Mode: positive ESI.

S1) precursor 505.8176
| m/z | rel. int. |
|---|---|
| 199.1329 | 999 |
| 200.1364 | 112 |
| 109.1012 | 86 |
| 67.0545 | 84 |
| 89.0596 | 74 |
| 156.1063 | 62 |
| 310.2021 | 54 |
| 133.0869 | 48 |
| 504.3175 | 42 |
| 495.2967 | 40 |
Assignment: Fragments with one fitting formula: 109.1012 C8H13+, 89.0596 C4H9O2+, 67.0545 C5H7+. No confident formula. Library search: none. Observed at 14.4 min.

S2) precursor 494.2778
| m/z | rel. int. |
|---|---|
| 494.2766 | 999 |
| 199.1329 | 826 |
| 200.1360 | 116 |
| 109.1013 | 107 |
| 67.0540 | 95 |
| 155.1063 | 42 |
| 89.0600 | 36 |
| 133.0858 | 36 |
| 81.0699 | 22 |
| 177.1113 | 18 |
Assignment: Fragments with one fitting formula: 109.1013 C8H13+, 67.0540 C5H7+. No confident formula. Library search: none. Observed at 14.5 min.

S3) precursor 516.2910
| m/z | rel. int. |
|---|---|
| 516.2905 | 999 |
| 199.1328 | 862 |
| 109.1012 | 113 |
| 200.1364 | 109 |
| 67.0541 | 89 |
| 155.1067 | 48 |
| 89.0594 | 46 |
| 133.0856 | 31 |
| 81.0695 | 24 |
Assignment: Fragments with one fitting formula: 155.1067 C9H15O2+, 109.1012 C8H13+, 89.0594 C4H9O2+, 67.0541 C5H7+. No confident formula. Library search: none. Observed at 14.6 min.

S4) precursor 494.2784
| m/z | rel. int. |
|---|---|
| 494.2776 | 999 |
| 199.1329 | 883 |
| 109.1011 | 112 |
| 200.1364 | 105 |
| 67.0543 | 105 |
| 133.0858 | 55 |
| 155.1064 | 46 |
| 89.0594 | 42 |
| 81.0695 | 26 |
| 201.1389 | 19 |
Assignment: Fragments with one fitting formula: 133.0858 C6H13O3+, 109.1011 C8H13+, 67.0543 C5H7+. Formula candidates: C30H37N3NaO2+ 0.13. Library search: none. Observed at 14.6 min.

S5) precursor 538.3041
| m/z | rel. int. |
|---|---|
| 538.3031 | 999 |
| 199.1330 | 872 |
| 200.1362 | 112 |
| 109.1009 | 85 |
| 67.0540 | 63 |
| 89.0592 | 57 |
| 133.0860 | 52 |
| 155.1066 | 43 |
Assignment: Fragments with one fitting formula: 133.0860 C6H13O3+, 109.1009 C8H13+, 89.0592 C4H9O2+, 67.0540 C5H7+. Formula candidates: C32H41N3NaO3+ 0.10. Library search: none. Observed at 14.6 min.

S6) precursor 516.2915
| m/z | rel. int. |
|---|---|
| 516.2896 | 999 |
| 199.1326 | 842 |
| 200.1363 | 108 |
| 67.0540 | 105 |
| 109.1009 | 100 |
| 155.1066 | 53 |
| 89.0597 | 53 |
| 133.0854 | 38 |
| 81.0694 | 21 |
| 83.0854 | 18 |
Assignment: Fragments with one fitting formula: 155.1066 C9H15O2+, 109.1009 C8H13+, 89.0597 C4H9O2+, 67.0540 C5H7+. No confident formula. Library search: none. Observed at 14.6 min.

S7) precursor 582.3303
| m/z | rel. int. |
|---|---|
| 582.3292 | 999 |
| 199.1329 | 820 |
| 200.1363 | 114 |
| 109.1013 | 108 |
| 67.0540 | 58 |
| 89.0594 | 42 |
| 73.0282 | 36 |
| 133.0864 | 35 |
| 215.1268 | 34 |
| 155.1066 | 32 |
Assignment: Fragments with one fitting formula: 109.1013 C8H13+, 89.0594 C4H9O2+, 67.0540 C5H7+. Formula candidates: C34H45N3NaO4+ 0.11. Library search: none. Observed at 14.6 min.

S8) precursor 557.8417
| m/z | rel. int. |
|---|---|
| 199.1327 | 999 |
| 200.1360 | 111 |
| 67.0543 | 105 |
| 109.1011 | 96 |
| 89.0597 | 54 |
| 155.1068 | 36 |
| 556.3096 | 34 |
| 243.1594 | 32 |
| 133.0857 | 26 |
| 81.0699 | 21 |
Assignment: Fragments with one fitting formula: 109.1011 C8H13+, 89.0597 C4H9O2+, 67.0543 C5H7+. No confident formula. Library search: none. Observed at 14.6 min.

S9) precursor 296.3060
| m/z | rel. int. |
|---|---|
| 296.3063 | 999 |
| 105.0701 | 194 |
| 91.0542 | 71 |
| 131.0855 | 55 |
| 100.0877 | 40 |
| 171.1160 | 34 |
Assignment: Ion formula probably C18H38N3+. Estimated probability 0.65. Observed at 15.8 min.
Peak formulas, by exact mass: m/z 91.0542 C7H7+ | m/z 100.0877 C4H10N3+ | m/z 105.0701 C8H9+ | m/z 131.0855 C10H11+ | m/z 296.3063 precursor

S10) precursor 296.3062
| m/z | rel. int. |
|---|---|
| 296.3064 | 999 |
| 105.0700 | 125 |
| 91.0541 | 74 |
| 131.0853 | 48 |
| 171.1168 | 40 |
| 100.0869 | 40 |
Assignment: Ion formula probably C18H38N3+. Estimated probability 0.65. Observed at 15.8 min.
Peak formulas, by exact mass: m/z 91.0541 C7H7+ | m/z 100.0869 C4H10N3+ | m/z 105.0700 C8H9+ | m/z 131.0853 C10H11+ | m/z 296.3064 precursor

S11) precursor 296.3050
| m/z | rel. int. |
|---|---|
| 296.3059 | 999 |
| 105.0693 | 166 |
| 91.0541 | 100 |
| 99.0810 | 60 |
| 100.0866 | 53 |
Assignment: Ion formula probably C18H38N3+. This scan alone may not settle the call. Estimated probability 0.61. Observed at 15.9 min.
Peak formulas, by exact mass: m/z 91.0541 C7H7+ | m/z 100.0866 C4H10N3+ | m/z 105.0693 C8H9+ | m/z 296.3059 precursor

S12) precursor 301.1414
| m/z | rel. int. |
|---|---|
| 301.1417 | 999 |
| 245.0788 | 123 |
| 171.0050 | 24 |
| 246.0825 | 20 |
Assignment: [M+Na]+ of C16H22O4; probably Dibutyl phthalate, CCCCOC(=O)c1ccccc1C(=O)OCCCC or a near isomer. Class: Benzene and substituted derivatives. Estimated probability 0.74. Observed at 16.0 min.
Chance of each structure for C16H22O4 [M+Na]+: Dibutyl phthalate, CCCCOC(=O)c1ccccc1C(=O)OCCCC 0.74 | Diisobutyl phthalate, CC(C)COC(=O)c1ccccc1C(=O)OCC(C)C 0.09 | none of these 0.17
Peak formulas, by exact mass: m/z 245.0788 C12H14NaO4+ (loss of C4H8) | m/z 301.1417 precursor

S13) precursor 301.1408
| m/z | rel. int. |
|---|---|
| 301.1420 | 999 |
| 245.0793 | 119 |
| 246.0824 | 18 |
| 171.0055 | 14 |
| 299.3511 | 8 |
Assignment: [M+Na]+ of C16H22O4; probably Dibutyl phthalate, CCCCOC(=O)c1ccccc1C(=O)OCCCC or a near isomer. Estimated probability 0.74. Observed at 16.1 min.
Chance of each structure for C16H22O4 [M+Na]+: Dibutyl phthalate, CCCCOC(=O)c1ccccc1C(=O)OCCCC 0.74 | Diisobutyl phthalate, CC(C)COC(=O)c1ccccc1C(=O)OCC(C)C 0.09 | none of these 0.17
Peak formulas, by exact mass: m/z 245.0793 C12H14NaO4+ (loss of C4H8) | m/z 301.1420 precursor

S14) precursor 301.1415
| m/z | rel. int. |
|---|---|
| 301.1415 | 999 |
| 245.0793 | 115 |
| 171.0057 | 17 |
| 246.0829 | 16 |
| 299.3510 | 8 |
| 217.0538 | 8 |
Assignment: Ion C16H22NaO4+, likely [M+Na]+ of C16H22O4; structure open. Estimated probability 0.83. Observed at 16.1 min.
Chance of each structure for C16H22O4 [M+Na]+: Dibutyl phthalate, CCCCOC(=O)c1ccccc1C(=O)OCCCC 0.30 | Diisobutyl phthalate, CC(C)COC(=O)c1ccccc1C(=O)OCC(C)C 0.23 | Butyl isobutyl phthalate, CCCCOC(=O)c1ccccc1C(=O)OCC(C)C 0.04 | none of these 0.43
Peak formulas, by exact mass: m/z 245.0793 C12H14NaO4+ (loss of C4H8) | m/z 301.1415 precursor

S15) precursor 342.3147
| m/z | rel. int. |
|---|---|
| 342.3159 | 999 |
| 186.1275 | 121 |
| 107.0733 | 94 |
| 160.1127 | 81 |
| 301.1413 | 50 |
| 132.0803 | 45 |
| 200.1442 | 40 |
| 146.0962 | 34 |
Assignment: Ion formula probably C24H40N+. Estimated probability 0.76. Observed at 16.4 min.
Peak formulas, by exact mass: m/z 107.0733 C7H9N+• | m/z 132.0803 C9H10N+ | m/z 146.0962 C10H12N+ | m/z 160.1127 C11H14N+ | m/z 186.1275 C13H16N+ | m/z 200.1442 C14H18N+ | m/z 342.3159 precursor

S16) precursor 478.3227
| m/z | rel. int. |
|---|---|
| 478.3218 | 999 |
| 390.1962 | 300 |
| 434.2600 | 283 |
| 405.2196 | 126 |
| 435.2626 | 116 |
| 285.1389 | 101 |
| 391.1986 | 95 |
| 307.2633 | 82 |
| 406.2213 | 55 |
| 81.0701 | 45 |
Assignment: Ion formula probably C33H40N3+. Observed at 16.6 min.

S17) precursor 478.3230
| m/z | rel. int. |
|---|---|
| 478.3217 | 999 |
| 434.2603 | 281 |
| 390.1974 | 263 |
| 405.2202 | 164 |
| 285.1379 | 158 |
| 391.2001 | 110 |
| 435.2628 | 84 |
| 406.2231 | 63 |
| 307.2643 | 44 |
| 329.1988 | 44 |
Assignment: [M+H]+ of C33H39N3; best candidate, uncertain: CCN=C1C=CC(=C(c2ccc(N(CC)CC)cc2)c2ccc(N(CC)CC)cc2)c2ccccc21. Observed at 16.7 min.

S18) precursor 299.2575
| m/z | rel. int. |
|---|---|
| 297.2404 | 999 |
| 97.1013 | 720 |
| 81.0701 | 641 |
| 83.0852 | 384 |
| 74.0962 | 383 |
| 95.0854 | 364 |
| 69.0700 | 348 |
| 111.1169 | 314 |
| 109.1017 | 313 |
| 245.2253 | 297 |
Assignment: Ion C18H35O3+, likely [M+H]+ of C18H34O3; structure open. Estimated probability 0.76. Observed at 17.4 min.
Peak formulas, by exact mass: m/z 69.0700 C5H9+ | m/z 81.0701 C6H9+ | m/z 83.0852 C6H11+ | m/z 95.0854 C7H11+ | m/z 97.1013 C7H13+ | m/z 109.1017 C8H13+ | m/z 111.1169 C8H15+

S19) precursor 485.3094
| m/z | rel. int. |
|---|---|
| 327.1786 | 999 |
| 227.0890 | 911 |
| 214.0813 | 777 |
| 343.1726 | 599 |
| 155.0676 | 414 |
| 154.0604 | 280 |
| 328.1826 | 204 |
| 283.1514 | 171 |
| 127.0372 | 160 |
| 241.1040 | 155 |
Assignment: Formula candidates: C24H46NaO8+ 0.12. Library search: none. Observed at 18.1 min.

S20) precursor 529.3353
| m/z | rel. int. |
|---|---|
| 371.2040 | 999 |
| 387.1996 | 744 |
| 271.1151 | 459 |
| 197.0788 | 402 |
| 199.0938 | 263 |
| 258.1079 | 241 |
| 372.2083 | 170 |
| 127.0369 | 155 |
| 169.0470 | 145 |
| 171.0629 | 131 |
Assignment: Ion C26H50NaO9+, likely [M+Na]+ of C26H50O9; structure open. Estimated probability 0.77. Observed at 18.1 min.
Chance of each structure for C26H50O9 [M+Na]+: CCCCCCCCC1OOC(CCCCCCCC(=O)OCCOCCOCCOCCO)O1 (in silico) 0.12 | none of these 0.88
Peak formulas, by exact mass: m/z 127.0369 C4H8NaO3+ | m/z 169.0470 C6H10NaO4+ | m/z 171.0629 C6H12NaO4+ | m/z 197.0788 C8H14NaO4+ | m/z 199.0938 C8H16NaO4+ | m/z 271.1151 C11H20NaO6+ | m/z 371.2040 C17H32NaO7+ | m/z 387.1996 C17H32NaO8+

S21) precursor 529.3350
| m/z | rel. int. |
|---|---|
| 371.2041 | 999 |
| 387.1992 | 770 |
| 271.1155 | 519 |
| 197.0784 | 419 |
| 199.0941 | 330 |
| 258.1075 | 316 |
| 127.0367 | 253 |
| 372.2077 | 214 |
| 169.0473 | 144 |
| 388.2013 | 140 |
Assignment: Ion C26H50NaO9+, likely [M+Na]+ of C26H50O9; structure open. Estimated probability 0.77. Observed at 18.1 min.
Chance of each structure for C26H50O9 [M+Na]+: CCCCCCCCC1OOC(CCCCCCCC(=O)OCCOCCOCCOCCO)O1 (in silico) 0.12 | none of these 0.88
Peak formulas, by exact mass: m/z 127.0367 C4H8NaO3+ | m/z 169.0473 C6H10NaO4+ | m/z 197.0784 C8H14NaO4+ | m/z 199.0941 C8H16NaO4+ | m/z 271.1155 C11H20NaO6+ | m/z 371.2041 C17H32NaO7+ | m/z 387.1992 C17H32NaO8+

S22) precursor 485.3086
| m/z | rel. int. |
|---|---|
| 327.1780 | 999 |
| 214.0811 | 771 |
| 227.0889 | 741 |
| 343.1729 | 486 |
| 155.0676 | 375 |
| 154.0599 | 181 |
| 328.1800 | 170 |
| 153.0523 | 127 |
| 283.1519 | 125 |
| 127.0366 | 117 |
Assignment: Formula candidates: C24H46NaO8+ 0.28. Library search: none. Observed at 18.1 min.

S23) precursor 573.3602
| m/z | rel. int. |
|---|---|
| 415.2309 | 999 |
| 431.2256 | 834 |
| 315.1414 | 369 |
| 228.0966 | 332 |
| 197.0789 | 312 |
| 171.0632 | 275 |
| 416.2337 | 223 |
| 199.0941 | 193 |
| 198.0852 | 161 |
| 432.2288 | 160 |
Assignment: Ion C28H54NaO10+, likely [M+Na]+ of C28H54O10; structure open. Estimated probability 0.84. Observed at 18.1 min.
Chance of each structure for C28H54O10 [M+Na]+: CCCCCCCCC1OOC(CCCCCCCC(=O)OCCOCCOCCOCCOCCO)O1 (in silico) 0.22 | none of these 0.78
Peak formulas, by exact mass: m/z 171.0632 C6H12NaO4+ | m/z 197.0789 C8H14NaO4+ | m/z 199.0941 C8H16NaO4+ | m/z 315.1414 C13H24NaO7+ | m/z 415.2309 C19H36NaO8+ | m/z 431.2256 C19H36NaO9+

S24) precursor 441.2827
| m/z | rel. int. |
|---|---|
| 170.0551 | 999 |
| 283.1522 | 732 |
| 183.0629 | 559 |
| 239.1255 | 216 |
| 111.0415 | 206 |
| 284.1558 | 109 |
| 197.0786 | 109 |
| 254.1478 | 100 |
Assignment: Formula candidates: C22H42NaO7+ 0.42. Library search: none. Observed at 18.3 min.

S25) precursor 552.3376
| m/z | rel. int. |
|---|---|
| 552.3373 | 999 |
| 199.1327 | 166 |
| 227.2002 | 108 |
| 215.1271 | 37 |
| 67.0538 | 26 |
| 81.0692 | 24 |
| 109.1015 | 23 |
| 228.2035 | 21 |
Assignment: Formula candidates: C26H50NO11+ 0.73. Assuming C26H50NO11+: fragments: 227.2002 C14H27O2+, 215.1271 C11H19O4+, 199.1327 C11H19O3+, 109.1015 C8H13+, 81.0692 C6H9+, 67.0538 C5H7+. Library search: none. Observed at 18.4 min.

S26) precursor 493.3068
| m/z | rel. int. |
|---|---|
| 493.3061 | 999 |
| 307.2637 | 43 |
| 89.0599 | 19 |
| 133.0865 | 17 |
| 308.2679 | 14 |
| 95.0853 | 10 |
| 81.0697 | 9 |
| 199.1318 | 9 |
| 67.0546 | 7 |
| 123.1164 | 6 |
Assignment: Fragments with one fitting formula: 133.0865 C6H13O3+, 123.1164 C9H15+, 95.0853 C7H11+, 89.0599 C4H9O2+, 81.0697 C6H9+, 67.0546 C5H7+. No confident formula. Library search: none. Observed at 18.9 min.

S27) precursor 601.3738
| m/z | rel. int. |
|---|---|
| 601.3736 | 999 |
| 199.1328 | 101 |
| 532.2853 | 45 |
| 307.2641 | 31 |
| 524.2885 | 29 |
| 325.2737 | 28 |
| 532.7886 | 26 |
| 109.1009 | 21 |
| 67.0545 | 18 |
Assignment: Fragments with one fitting formula: 109.1009 C8H13+, 67.0545 C5H7+. No confident formula. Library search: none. Observed at 19.0 min.

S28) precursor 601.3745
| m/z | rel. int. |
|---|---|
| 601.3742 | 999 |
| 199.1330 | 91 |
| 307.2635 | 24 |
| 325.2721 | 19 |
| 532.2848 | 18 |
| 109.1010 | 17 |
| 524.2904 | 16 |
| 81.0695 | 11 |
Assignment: Fragments with one fitting formula: 109.1010 C8H13+, 81.0695 C6H9+. No confident formula. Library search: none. Observed at 19.1 min.

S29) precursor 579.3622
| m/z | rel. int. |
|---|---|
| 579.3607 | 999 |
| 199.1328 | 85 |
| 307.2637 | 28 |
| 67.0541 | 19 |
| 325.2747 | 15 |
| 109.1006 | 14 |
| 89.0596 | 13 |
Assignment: Fragments with one fitting formula: 109.1006 C8H13+, 89.0596 C4H9O2+, 67.0541 C5H7+. Formula candidates: C31H51N2O8+ 0.12. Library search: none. Observed at 19.1 min.

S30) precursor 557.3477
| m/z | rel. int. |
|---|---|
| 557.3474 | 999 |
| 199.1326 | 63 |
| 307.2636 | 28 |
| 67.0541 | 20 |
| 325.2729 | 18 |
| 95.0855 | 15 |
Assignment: Ion formula probably C33H49O7+. Estimated probability 0.64. Observed at 19.1 min.
Peak formulas, by exact mass: m/z 67.0541 C5H7+ | m/z 95.0855 C7H11+ | m/z 199.1326 C11H19O3+ | m/z 307.2636 C20H35O2+ | m/z 325.2729 C20H37O3+ | m/z 557.3474 precursor

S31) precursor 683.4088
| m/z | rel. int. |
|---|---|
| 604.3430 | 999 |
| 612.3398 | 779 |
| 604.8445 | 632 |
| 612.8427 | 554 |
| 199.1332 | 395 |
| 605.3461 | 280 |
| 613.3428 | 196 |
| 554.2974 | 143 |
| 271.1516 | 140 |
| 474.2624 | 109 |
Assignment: No confident formula. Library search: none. Observed at 19.3 min.

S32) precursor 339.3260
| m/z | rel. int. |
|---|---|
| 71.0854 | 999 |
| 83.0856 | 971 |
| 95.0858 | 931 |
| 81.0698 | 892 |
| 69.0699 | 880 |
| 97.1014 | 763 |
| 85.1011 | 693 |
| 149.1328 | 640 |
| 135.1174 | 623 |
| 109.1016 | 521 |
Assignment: A weak lead: FA 18:1 ester of butanol, C22H42O2, [M+H]+. Estimated probability 0.63. Observed at 19.6 min.
Peak formulas, by exact mass: m/z 69.0699 C5H9+ | m/z 71.0854 C5H11+ | m/z 81.0698 C6H9+ | m/z 83.0856 C6H11+ | m/z 85.1011 C6H13+ | m/z 95.0858 C7H11+ | m/z 97.1014 C7H13+ | m/z 109.1016 C8H13+ | m/z 135.1174 C10H15+ | m/z 149.1328 C11H17+

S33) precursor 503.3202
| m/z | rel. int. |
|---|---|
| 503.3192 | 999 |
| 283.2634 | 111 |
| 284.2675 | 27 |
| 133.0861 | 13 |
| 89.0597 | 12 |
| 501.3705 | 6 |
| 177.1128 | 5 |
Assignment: Fragments with one fitting formula: 133.0861 C6H13O3+, 89.0597 C4H9O2+. No confident formula. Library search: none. Observed at 19.8 min.

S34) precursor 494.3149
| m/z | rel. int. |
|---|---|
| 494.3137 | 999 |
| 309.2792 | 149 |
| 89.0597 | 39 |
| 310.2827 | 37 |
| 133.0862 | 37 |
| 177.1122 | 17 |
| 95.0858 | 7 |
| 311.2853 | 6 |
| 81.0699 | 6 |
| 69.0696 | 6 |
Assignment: Fragments with one fitting formula: 133.0862 C6H13O3+, 89.0597 C4H9O2+. No confident formula. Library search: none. Observed at 19.9 min.

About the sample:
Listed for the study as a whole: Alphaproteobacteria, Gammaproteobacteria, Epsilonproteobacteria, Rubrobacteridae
Instrument: maXis
Method: C18 reversed phase, positive ESI, maXis QToF
Extract: acetone extract of biomass
Material: bacterial cells
Dataset: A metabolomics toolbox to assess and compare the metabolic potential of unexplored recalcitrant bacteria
